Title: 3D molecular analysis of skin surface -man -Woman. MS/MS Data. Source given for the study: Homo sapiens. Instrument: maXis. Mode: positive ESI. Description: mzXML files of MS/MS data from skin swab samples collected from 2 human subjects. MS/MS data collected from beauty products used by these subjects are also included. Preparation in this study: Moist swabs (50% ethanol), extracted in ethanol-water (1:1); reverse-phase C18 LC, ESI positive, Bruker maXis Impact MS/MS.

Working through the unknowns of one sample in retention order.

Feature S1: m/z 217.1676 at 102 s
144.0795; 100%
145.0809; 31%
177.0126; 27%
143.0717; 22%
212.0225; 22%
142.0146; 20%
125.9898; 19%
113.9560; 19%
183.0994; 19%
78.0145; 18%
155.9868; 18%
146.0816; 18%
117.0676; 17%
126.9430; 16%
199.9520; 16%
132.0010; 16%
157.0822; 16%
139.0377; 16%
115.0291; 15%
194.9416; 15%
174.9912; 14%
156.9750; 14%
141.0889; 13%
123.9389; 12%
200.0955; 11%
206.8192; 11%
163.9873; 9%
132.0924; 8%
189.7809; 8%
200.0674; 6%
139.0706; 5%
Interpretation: Tentative composition C14H21N2+. This scan alone may not settle the call.

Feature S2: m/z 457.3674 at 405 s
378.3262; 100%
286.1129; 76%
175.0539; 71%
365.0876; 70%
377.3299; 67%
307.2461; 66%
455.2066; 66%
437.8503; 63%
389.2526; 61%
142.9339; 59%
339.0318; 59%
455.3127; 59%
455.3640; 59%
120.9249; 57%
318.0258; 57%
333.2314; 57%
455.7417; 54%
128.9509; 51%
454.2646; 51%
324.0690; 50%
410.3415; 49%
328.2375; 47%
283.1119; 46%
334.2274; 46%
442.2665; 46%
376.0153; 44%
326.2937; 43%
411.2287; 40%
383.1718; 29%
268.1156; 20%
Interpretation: Tentative composition C30H49O3+. Much of the strong signal is not assigned to this ion.

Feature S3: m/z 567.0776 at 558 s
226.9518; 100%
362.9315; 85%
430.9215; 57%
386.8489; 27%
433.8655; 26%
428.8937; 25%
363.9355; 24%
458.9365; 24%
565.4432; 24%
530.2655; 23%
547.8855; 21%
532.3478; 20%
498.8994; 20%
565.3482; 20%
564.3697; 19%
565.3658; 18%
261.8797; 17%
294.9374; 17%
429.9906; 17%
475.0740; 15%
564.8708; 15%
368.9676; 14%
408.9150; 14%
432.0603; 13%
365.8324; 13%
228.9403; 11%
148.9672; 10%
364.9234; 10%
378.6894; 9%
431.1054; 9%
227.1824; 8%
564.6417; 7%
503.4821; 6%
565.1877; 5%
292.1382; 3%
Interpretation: Likely inorganic or metal-containing ion.

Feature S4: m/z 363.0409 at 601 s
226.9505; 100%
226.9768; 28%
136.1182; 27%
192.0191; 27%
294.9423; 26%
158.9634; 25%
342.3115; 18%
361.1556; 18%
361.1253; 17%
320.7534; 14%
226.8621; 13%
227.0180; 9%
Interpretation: Likely inorganic or metal-containing ion. This scan alone may not settle the call.

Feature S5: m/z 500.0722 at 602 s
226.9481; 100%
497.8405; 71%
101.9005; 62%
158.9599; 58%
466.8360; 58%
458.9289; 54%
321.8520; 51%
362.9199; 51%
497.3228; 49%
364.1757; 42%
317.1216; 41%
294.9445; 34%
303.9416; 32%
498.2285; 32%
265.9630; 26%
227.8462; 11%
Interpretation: Likely inorganic or metal-containing ion.

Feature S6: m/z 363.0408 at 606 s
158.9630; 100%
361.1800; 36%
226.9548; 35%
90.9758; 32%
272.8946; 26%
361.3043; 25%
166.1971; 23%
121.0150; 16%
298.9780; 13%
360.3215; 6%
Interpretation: Likely inorganic or metal-containing ion. This scan alone may not settle the call.

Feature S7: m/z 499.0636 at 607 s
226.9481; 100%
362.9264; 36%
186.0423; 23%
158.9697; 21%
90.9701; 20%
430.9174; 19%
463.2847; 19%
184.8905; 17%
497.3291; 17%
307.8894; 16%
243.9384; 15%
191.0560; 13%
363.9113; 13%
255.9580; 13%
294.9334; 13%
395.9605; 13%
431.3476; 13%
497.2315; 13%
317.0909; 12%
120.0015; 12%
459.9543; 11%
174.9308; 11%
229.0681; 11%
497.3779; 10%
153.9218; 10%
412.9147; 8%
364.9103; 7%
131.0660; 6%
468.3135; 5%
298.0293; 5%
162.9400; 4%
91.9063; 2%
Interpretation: Likely inorganic or metal-containing ion.
